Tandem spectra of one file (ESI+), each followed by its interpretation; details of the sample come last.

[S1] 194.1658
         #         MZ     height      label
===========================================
         1    85.0822          3
         2    91.0517          4
         3    95.0580          5
         4    95.0835          4
         5   105.0709          9
         6   121.0750         11 C7H9N2+ loss of C4H11N
         7   122.0516          7
         8   122.0834         37 C7H10N2+•
         9   123.0859          5
        10   124.1095          3
        11   129.1035         10
        12   135.0336          4
        13   136.1185          4
        14   137.1161          6
        15   139.0889          5
        16   140.1274          4
        17   149.1046          4
        18   177.1384         76 C11H17N2+ loss of NH3
        19   178.1209          7
        20   184.1144          4
        21   194.1647        100 precursor
What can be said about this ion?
C11H20N3+; most likely C11H19N3 as [M+H]+. No structure assigned. Class: Diazines. This scan alone may not settle the call. RT 81 s.

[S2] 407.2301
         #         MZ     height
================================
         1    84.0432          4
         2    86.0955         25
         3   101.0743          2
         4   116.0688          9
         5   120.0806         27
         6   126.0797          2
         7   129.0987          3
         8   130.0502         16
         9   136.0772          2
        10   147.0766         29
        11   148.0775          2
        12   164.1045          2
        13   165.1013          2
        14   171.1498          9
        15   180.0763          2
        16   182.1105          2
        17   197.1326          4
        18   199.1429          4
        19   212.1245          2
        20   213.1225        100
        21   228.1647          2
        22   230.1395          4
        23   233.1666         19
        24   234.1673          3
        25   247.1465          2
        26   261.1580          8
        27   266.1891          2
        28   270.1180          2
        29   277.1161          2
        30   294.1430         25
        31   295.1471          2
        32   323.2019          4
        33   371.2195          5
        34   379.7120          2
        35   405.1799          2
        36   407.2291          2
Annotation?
Small ions: 171.1498 C9H19N2O+, 130.0502 C5H8NO3+, 86.0955 C5H12N+. Commonly read as 86.0955 (leucine or isoleucine immonium), though other structures fit. RT 103 s.

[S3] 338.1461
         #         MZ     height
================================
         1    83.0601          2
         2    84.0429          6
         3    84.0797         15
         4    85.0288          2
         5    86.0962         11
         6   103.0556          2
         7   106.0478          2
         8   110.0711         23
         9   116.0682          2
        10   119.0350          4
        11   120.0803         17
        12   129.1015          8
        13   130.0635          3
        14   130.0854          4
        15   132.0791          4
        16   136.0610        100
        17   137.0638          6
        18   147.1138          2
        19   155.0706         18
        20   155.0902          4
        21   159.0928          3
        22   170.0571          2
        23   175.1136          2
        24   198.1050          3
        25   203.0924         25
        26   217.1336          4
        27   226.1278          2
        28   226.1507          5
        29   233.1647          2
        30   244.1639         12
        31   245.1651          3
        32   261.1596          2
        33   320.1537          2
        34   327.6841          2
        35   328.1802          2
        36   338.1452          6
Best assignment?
Small ions: 86.0962 C5H12N+, 84.0797 C5H10N+. RT 135 s.

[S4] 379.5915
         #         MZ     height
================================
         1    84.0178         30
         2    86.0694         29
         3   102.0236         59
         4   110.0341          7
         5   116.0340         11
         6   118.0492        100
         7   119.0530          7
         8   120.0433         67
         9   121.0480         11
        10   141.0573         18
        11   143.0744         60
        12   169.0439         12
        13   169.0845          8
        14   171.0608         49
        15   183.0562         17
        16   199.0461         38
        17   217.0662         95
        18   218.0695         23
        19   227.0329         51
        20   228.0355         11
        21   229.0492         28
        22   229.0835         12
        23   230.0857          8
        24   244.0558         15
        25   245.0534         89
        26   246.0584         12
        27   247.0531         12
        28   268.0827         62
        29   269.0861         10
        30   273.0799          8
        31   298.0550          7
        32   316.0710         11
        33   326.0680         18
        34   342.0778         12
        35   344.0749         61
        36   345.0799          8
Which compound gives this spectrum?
Small ions: 118.0492 C4H8NO3+, 116.0340 C4H6NO3+. RT 160 s.

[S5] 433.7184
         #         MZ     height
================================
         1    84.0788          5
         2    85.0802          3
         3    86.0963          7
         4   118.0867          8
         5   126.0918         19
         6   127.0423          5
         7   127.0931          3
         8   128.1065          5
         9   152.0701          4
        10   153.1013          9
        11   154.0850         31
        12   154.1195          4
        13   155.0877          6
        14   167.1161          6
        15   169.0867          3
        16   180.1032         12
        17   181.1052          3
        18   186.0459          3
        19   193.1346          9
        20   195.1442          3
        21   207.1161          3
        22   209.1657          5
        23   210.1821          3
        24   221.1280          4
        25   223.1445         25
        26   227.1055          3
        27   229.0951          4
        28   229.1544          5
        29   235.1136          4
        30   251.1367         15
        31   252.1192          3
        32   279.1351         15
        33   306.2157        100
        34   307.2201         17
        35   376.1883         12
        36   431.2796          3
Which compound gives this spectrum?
Small ions: 126.0918 C7H12NO+, 118.0867 C5H12NO2+, 86.0963 C5H12N+. RT 188 s.

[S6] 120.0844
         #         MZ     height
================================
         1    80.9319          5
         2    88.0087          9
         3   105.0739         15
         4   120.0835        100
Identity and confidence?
Tentative composition C5H14NS+. RT 589 s.

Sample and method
Source given for the study: Homo sapiens
Mass spectrometer: maXis
Preparation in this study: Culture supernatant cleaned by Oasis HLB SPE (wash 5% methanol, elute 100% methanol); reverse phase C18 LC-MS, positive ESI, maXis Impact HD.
Material: culture supernatant
Method: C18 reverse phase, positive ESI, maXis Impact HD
Setting: anaerobic
Extract: SPE, 100% methanol elution
Medium: tryptic soy broth
Strain: Bacteroides dorei CL02T00C15
Study: HMP cultures full set
MassIVE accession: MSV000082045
